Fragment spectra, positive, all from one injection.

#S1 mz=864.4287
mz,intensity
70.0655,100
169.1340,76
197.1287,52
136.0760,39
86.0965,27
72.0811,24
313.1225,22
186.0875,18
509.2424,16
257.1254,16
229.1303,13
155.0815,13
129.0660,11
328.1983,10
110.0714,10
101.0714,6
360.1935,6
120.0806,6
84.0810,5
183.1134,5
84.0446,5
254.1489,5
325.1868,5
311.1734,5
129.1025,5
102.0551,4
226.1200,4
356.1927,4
By mass alone: 169.1340 C9H17N2O+, 155.0815 C7H11N2O2+, 136.0760 C8H10NO+, 129.0660 C5H9N2O2+, 120.0806 C8H10N+, 110.0714 C5H8N3+, 101.0714 C4H9N2O+, 86.0965 C5H12N+, 84.0810 C5H10N+, 84.0446 C4H6NO+, 72.0811 C4H10N+, 70.0655 C4H8N+. Formula: undetermined. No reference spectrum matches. RT = 177 s

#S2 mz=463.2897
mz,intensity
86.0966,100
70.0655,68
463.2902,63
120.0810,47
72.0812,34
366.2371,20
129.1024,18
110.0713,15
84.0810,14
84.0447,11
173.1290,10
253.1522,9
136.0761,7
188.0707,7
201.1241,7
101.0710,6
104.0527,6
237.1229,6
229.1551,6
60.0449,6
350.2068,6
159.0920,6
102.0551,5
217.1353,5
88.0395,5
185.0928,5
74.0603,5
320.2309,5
Likely formula C22H40N4O5 ([M+Na]+, ion C22H40N4NaO5+). Confidence 0.73. RT = 186 s.
Annotated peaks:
- 463.2902 C22H40N4NaO5+ precursor
- 366.2371 C17H33N3NaO4+ (loss of C5H7NO)
- 320.2309 C16H31N3NaO2+
- 253.1522 C11H22N2NaO3+
- 237.1229 C12H17N2O3+
- 229.1551 C11H21N2O3+
- 201.1241 C9H17N2O3+
- 188.0707 C11H10NO2+
- 185.0928 C8H13N2O3+
- 173.1290 C8H17N2O2+
- 159.0920 C10H11N2+
- 136.0761 C8H10NO+
- 120.0810 C8H10N+
- 110.0713 C5H8N3+
- 102.0551 C4H8NO2+
- 101.0710 C4H9N2O+
- 88.0395 C3H6NO2+
- 86.0966 C5H12N+
- 84.0810 C5H10N+
- 84.0447 C4H6NO+
- 74.0603 C3H8NO+
- 72.0812 C4H10N+
- 70.0655 C4H8N+
- 60.0449 C2H6NO+

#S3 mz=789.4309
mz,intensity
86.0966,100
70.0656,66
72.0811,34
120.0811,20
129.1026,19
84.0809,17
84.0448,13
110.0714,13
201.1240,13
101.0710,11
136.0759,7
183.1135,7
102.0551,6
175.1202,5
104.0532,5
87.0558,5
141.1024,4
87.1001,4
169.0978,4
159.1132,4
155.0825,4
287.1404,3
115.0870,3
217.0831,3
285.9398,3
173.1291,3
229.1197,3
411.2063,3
Best ion formula, uncertain: C33H61N10O10S+. This scan alone may not settle the call. Confidence 0.68. RT = 186 s.
Annotated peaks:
- 201.1240 C9H17N2O3+
- 141.1024 C7H13N2O+
- 136.0759 C8H10NO+
- 120.0811 C8H10N+
- 110.0714 C5H8N3+
- 104.0532 C4H10NS+
- 102.0551 C4H8NO2+
- 101.0710 C4H9N2O+
- 87.0558 C3H7N2O+
- 86.0966 C5H12N+
- 84.0809 C5H10N+
- 84.0448 C4H6NO+
- 72.0811 C4H10N+
- 70.0656 C4H8N+

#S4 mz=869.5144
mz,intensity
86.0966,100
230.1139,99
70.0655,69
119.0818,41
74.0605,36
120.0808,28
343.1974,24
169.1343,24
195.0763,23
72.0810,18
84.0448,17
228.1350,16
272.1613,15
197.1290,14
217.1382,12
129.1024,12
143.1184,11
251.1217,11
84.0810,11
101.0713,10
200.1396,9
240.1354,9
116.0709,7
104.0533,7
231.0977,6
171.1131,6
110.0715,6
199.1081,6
By mass alone: 171.1131 C8H15N2O2+, 169.1343 C9H17N2O+, 143.1184 C7H15N2O+, 120.0808 C8H10N+, 119.0818 C4H11N2O2+, 116.0709 C5H10NO2+, 110.0715 C5H8N3+, 101.0713 C4H9N2O+, 86.0966 C5H12N+, 84.0810 C5H10N+, 84.0448 C4H6NO+, 74.0605 C3H8NO+, 72.0810 C4H10N+, 70.0655 C4H8N+. Formula: undetermined. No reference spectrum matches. RT = 184 s

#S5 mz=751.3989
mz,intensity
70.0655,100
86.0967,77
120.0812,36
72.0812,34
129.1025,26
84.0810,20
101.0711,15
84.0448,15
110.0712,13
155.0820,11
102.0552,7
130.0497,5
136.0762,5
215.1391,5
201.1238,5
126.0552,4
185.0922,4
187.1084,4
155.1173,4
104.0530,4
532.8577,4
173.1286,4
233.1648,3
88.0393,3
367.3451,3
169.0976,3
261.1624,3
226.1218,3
By mass alone: 155.0820 C7H11N2O2+, 136.0762 C8H10NO+, 130.0497 C5H8NO3+, 120.0812 C8H10N+, 110.0712 C5H8N3+, 102.0552 C4H8NO2+, 101.0711 C4H9N2O+, 86.0967 C5H12N+, 84.0810 C5H10N+, 84.0448 C4H6NO+, 72.0812 C4H10N+, 70.0655 C4H8N+. Formula: undetermined. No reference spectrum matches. RT = 177 s

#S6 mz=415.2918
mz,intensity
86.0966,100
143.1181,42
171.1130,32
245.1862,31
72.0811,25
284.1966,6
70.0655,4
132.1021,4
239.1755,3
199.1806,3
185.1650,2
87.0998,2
[M+H]+ of C20H38N4O5; a weak lead is CC(C)CC(NC(=O)C(CC(C)C)NC(=O)C(NC(=O)C(C)N)C(C)C)C(=O)O or something close to it. Likely class: Polypeptides. Confidence 0.51. RT = 181 s.
Annotated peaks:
- 284.1966 C14H26N3O3+
- 245.1862 C12H25N2O3+
- 171.1130 C8H15N2O2+
- 143.1181 C7H15N2O+
- 86.0966 C5H12N+
- 72.0811 C4H10N+

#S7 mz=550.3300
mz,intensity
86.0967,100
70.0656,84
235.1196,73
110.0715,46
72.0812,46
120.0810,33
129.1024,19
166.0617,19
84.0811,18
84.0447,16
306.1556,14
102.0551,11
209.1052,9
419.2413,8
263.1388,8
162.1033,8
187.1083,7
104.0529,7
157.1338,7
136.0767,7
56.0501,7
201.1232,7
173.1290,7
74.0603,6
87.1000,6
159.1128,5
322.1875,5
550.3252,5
By mass alone: 173.1290 C8H17N2O2+, 159.1128 C7H15N2O2+, 157.1338 C8H17N2O+, 120.0810 C8H10N+, 110.0715 C5H8N3+, 102.0551 C4H8NO2+, 86.0967 C5H12N+, 84.0811 C5H10N+, 84.0447 C4H6NO+, 74.0603 C3H8NO+, 72.0812 C4H10N+, 70.0656 C4H8N+, 56.0501 C3H6N+. Ranked ion formulas (unconfirmed): C29H48N3O5S+, score 0.12. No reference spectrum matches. RT = 183 s

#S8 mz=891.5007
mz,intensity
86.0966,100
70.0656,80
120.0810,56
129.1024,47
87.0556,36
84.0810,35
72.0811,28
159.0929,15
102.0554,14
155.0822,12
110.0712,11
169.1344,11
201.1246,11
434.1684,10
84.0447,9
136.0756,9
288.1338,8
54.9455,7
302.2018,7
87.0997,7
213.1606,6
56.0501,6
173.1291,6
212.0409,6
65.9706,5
By mass alone: 169.1344 C9H17N2O+, 155.0822 C7H11N2O2+, 120.0810 C8H10N+, 110.0712 C5H8N3+, 102.0554 C4H8NO2+, 87.0556 C3H7N2O+, 86.0966 C5H12N+, 84.0810 C5H10N+, 84.0447 C4H6NO+, 72.0811 C4H10N+, 70.0656 C4H8N+, 56.0501 C3H6N+. Formula: undetermined. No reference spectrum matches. RT = 184 s

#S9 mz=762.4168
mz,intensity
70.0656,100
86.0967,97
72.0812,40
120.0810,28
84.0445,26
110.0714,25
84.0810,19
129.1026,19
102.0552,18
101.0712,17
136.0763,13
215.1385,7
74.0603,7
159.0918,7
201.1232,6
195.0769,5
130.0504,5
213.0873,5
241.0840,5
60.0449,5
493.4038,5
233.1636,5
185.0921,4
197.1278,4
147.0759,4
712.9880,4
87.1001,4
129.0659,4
By mass alone: 159.0918 C10H11N2+, 136.0763 C8H10NO+, 120.0810 C8H10N+, 110.0714 C5H8N3+, 102.0552 C4H8NO2+, 101.0712 C4H9N2O+, 86.0967 C5H12N+, 84.0810 C5H10N+, 84.0445 C4H6NO+, 74.0603 C3H8NO+, 72.0812 C4H10N+, 70.0656 C4H8N+. Formula: undetermined. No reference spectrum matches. RT = 184 s

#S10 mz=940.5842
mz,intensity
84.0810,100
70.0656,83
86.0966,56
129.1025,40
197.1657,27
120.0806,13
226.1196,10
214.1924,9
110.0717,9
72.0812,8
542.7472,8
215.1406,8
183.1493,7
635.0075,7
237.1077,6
Likely formula C43H77N11O12 ([M+H]+, ion C43H78N11O12+). Confidence 0.72. RT = 179 s.
Annotated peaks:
- 237.1077 C8H17N2O6+
- 226.1196 C10H16N3O3+
- 214.1924 C11H24N3O+
- 197.1657 C11H21N2O+
- 183.1493 C10H19N2O+
- 120.0806 C8H10N+
- 110.0717 C5H8N3+
- 86.0966 C5H12N+
- 84.0810 C5H10N+
- 72.0812 C4H10N+
- 70.0656 C4H8N+

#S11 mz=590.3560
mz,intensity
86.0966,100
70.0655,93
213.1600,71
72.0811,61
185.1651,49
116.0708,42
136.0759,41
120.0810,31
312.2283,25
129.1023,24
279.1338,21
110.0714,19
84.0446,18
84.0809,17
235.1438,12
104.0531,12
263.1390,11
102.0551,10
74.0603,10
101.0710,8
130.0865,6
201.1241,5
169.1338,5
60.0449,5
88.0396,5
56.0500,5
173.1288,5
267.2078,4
[M+H]+ of C30H47N5O7; a weak lead is CC(C)CC(N)C(=O)NC(C(=O)NC(C(=O)NC(Cc1ccc(O)cc1)C(=O)N1CCCC1C(=O)O)C(C)C)C(C)C or something close to it. Confidence 0.52. RT = 181 s.
Candidates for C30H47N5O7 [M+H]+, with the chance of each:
- 0.40 CC(C)CC(N)C(=O)NC(C(=O)NC(C(=O)NC(Cc1ccc(O)cc1)C(=O)N1CCCC1C(=O)O)C(C)C)C(C)C
- 0.03 CC(C)CC(NC(=O)C(N)C(C)C)C(=O)NC(C(=O)NC(Cc1ccc(O)cc1)C(=O)N1CCCC1C(=O)O)C(C)C (in silico)
- 0.57 not listed
Annotated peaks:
- 312.2283 C16H30N3O3+
- 279.1338 C14H19N2O4+
- 267.2078 C15H27N2O2+
- 263.1390 C14H19N2O3+
- 235.1438 C13H19N2O2+
- 213.1600 C11H21N2O2+
- 201.1241 C9H17N2O3+
- 185.1651 C10H21N2O+
- 173.1288 C8H17N2O2+
- 169.1338 C9H17N2O+
- 136.0759 C8H10NO+
- 130.0865 C6H12NO2+
- 120.0810 C8H10N+
- 116.0708 C5H10NO2+
- 110.0714 C5H8N3+
- 102.0551 C4H8NO2+
- 101.0710 C4H9N2O+
- 88.0396 C3H6NO2+
- 86.0966 C5H12N+
- 84.0809 C5H10N+
- 84.0446 C4H6NO+
- 74.0603 C3H8NO+
- 72.0811 C4H10N+
- 70.0655 C4H8N+
- 60.0449 C2H6NO+
- 56.0500 C3H6N+

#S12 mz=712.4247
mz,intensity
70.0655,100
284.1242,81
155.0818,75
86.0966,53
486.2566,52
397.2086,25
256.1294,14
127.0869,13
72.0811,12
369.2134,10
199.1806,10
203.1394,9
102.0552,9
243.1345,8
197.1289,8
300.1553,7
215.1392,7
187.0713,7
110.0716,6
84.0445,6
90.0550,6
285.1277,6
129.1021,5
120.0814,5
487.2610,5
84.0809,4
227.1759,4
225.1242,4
Likely formula C33H57N7O10 ([M+H]+, ion C33H58N7O10+). Confidence 0.86. RT = 185 s.
Annotated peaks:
- 486.2566 C21H36N5O8+
- 300.1553 C13H22N3O5+
- 284.1242 C12H18N3O5+
- 256.1294 C11H18N3O4+
- 227.1759 C12H23N2O2+
- 215.1392 C10H19N2O3+
- 203.1394 C9H19N2O3+
- 199.1806 C11H23N2O+
- 197.1289 C10H17N2O2+
- 187.0713 C7H11N2O4+
- 155.0818 C7H11N2O2+
- 127.0869 C6H11N2O+
- 120.0814 C8H10N+
- 110.0716 C5H8N3+
- 102.0552 C4H8NO2+
- 90.0550 C3H8NO2+
- 86.0966 C5H12N+
- 84.0809 C5H10N+
- 84.0445 C4H6NO+
- 72.0811 C4H10N+
- 70.0655 C4H8N+

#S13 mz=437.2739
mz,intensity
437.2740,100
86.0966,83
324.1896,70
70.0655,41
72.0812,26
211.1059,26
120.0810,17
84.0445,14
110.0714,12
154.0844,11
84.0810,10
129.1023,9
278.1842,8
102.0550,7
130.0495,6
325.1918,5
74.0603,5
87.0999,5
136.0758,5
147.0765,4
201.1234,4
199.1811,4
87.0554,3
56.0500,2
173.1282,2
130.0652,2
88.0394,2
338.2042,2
Likely formula C20H38N4O5 ([M+Na]+, ion C20H38N4NaO5+). Confidence 0.80. RT = 183 s.
Annotated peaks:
- 437.2740 C20H38N4NaO5+ precursor
- 324.1896 C14H27N3NaO4+
- 278.1842 C13H25N3NaO2+
- 211.1059 C8H16N2NaO3+
- 201.1234 C9H17N2O3+
- 199.1811 C11H23N2O+
- 154.0844 C6H13NNaO2+
- 147.0765 C5H11N2O3+
- 136.0758 C8H10NO+
- 130.0495 C5H8NO3+
- 120.0810 C8H10N+
- 110.0714 C5H8N3+
- 102.0550 C4H8NO2+
- 86.0966 C5H12N+
- 84.0810 C5H10N+
- 84.0445 C4H6NO+
- 74.0603 C3H8NO+
- 72.0812 C4H10N+
- 70.0655 C4H8N+

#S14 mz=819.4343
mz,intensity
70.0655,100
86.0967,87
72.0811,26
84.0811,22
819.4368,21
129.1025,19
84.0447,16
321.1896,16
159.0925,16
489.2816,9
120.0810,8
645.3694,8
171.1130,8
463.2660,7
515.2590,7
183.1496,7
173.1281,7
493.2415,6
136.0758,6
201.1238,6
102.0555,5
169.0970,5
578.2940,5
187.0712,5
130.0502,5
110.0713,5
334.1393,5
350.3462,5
Likely formula C35H60N10O11 ([M+Na]+, ion C35H60N10NaO11+). This ion alone may not settle the call. Confidence 0.72. RT = 182 s.
Annotated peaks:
- 819.4368 C35H60N10NaO11+ precursor
- 201.1238 C9H17N2O3+
- 183.1496 C10H19N2O+
- 173.1281 C8H17N2O2+
- 171.1130 C8H15N2O2+
- 169.0970 C8H13N2O2+
- 159.0925 C10H11N2+
- 136.0758 C8H10NO+
- 130.0502 C5H8NO3+
- 120.0810 C8H10N+
- 110.0713 C5H8N3+
- 102.0555 C4H8NO2+
- 86.0967 C5H12N+
- 84.0811 C5H10N+
- 84.0447 C4H6NO+
- 72.0811 C4H10N+
- 70.0655 C4H8N+

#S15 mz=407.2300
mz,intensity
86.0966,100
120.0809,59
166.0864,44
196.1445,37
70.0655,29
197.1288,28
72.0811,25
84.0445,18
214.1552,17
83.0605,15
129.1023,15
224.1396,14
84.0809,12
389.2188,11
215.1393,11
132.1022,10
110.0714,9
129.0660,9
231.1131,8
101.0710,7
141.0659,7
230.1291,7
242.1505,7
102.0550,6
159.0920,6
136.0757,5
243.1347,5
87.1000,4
[M+H]+ of C20H30N4O5; a weak lead is Gln-Leu-Phe, CC(C)CC(NC(=O)C(N)CCC(N)=O)C(=O)NC(Cc1ccccc1)C(=O)O or something close to it. Likely class: Polypeptides. Confidence 0.52. RT = 174 s.
Candidates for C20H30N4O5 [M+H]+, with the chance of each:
- 0.22 Gln-Leu-Phe, CC(C)CC(NC(=O)C(N)CCC(N)=O)C(=O)NC(Cc1ccccc1)C(=O)O
- 0.07 Gln-Ile-Phe, CCC(C)C(NC(=O)C(N)CCC(N)=O)C(=O)NC(Cc1ccccc1)C(=O)O
- 0.71 not listed
Annotated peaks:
- 389.2188 C20H29N4O4+ (loss of H2O)
- 243.1347 C11H19N2O4+
- 242.1505 C11H20N3O3+
- 231.1131 C13H15N2O2+
- 230.1291 C13H16N3O+
- 224.1396 C11H18N3O2+
- 215.1393 C10H19N2O3+
- 214.1552 C10H20N3O2+
- 197.1288 C10H17N2O2+
- 196.1445 C10H18N3O+
- 166.0864 C9H12NO2+
- 159.0920 C10H11N2+
- 141.0659 C6H9N2O2+
- 136.0757 C8H10NO+
- 132.1022 C6H14NO2+
- 129.0660 C5H9N2O2+
- 120.0809 C8H10N+
- 110.0714 C5H8N3+
- 102.0550 C4H8NO2+
- 101.0710 C4H9N2O+
- 86.0966 C5H12N+
- 84.0809 C5H10N+
- 84.0445 C4H6NO+
- 83.0605 C4H7N2+
- 72.0811 C4H10N+
- 70.0655 C4H8N+

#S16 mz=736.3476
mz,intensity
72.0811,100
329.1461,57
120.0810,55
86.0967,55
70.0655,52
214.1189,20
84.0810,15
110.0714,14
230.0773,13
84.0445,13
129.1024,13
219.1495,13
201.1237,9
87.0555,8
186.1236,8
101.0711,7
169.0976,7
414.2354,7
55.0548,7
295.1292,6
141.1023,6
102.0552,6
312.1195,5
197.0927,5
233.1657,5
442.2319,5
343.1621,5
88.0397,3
Likely formula C33H49N7O12 ([M+H]+, ion C33H50N7O12+). Confidence 0.71. RT = 178 s.
Candidates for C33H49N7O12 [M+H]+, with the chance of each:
- 0.10 CCC(C)C(NC(=O)C(CC(=O)O)NC(=O)C(CC(N)=O)NC(=O)C(N)C(C)C)C(=O)NC(Cc1ccccc1)C(=O)NC(CCC(=O)O)C(=O)O (in silico)
- 0.90 not listed
Annotated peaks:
- 343.1621 C14H23N4O6+
- 233.1657 C14H21N2O+
- 230.0773 C8H12N3O5+
- 219.1495 C13H19N2O+
- 214.1189 C9H16N3O3+
- 201.1237 C9H17N2O3+
- 197.0927 C9H13N2O3+
- 186.1236 C8H16N3O2+
- 169.0976 C8H13N2O2+
- 141.1023 C7H13N2O+
- 120.0810 C8H10N+
- 110.0714 C5H8N3+
- 102.0552 C4H8NO2+
- 101.0711 C4H9N2O+
- 87.0555 C3H7N2O+
- 86.0967 C5H12N+
- 84.0810 C5H10N+
- 84.0445 C4H6NO+
- 72.0811 C4H10N+
- 70.0655 C4H8N+
- 55.0548 C4H7+

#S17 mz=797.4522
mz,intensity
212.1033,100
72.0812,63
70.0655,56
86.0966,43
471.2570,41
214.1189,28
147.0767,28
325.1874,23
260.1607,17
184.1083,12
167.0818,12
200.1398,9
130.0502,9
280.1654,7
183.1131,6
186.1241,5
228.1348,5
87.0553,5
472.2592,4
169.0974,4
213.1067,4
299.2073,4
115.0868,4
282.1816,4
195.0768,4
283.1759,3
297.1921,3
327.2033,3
Likely formula C35H60N10O11 ([M+H]+, ion C35H61N10O11+). Likely class: Polypeptides. Confidence 0.77. RT = 182 s.
Annotated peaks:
- 280.1654 C14H22N3O3+
- 260.1607 C11H22N3O4+
- 228.1348 C10H18N3O3+
- 214.1189 C9H16N3O3+
- 212.1033 C9H14N3O3+
- 200.1398 C9H18N3O2+
- 186.1241 C8H16N3O2+
- 184.1083 C8H14N3O2+
- 183.1131 C9H15N2O2+
- 169.0974 C8H13N2O2+
- 167.0818 C8H11N2O2+
- 147.0767 C5H11N2O3+
- 130.0502 C5H8NO3+
- 87.0553 C3H7N2O+
- 86.0966 C5H12N+
- 72.0812 C4H10N+
- 70.0655 C4H8N+

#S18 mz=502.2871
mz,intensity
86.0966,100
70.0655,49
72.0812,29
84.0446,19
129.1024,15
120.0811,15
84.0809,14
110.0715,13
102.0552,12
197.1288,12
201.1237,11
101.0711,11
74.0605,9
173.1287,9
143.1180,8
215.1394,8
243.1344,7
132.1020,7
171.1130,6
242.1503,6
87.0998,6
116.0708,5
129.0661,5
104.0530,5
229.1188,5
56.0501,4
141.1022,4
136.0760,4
Best ion formula, uncertain: C22H40N5O8+. Confidence 0.68. RT = 172 s.
Annotated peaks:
- 243.1344 C11H19N2O4+
- 242.1503 C11H20N3O3+
- 229.1188 C10H17N2O4+
- 215.1394 C10H19N2O3+
- 201.1237 C9H17N2O3+
- 197.1288 C10H17N2O2+
- 173.1287 C8H17N2O2+
- 171.1130 C8H15N2O2+
- 143.1180 C7H15N2O+
- 141.1022 C7H13N2O+
- 136.0760 C8H10NO+
- 132.1020 C6H14NO2+
- 129.0661 C5H9N2O2+
- 120.0811 C8H10N+
- 116.0708 C5H10NO2+
- 110.0715 C5H8N3+
- 102.0552 C4H8NO2+
- 101.0711 C4H9N2O+
- 86.0966 C5H12N+
- 84.0809 C5H10N+
- 84.0446 C4H6NO+
- 74.0605 C3H8NO+
- 72.0812 C4H10N+
- 70.0655 C4H8N+
- 56.0501 C3H6N+

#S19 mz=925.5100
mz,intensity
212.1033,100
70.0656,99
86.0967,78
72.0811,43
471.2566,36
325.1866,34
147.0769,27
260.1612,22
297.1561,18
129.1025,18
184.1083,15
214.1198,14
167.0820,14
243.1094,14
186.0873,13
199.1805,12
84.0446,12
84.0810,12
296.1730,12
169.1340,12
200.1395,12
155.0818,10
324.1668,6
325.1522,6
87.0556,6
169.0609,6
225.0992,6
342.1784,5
Best ion formula, uncertain: C40H77N8O12S2+. This ion alone may not settle the call. Confidence 0.67. RT = 179 s.
Annotated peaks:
- 225.0992 C9H13N4O3+
- 214.1198 C9H16N3O3+
- 212.1033 C9H14N3O3+
- 200.1395 C9H18N3O2+
- 199.1805 C11H23N2O+
- 186.0873 C7H12N3O3+
- 184.1083 C8H14N3O2+
- 169.1340 C9H17N2O+
- 169.0609 C7H9N2O3+
- 155.0818 C7H11N2O2+
- 147.0769 C5H11N2O3+
- 87.0556 C3H7N2O+
- 86.0967 C5H12N+
- 84.0810 C5H10N+
- 84.0446 C4H6NO+
- 72.0811 C4H10N+
- 70.0656 C4H8N+

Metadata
Organism: Mus musculus
Mass spectrometer: Q Exactive
Run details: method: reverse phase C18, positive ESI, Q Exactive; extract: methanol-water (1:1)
Study: ABX 3D Mouse Plates 1-16
Accession: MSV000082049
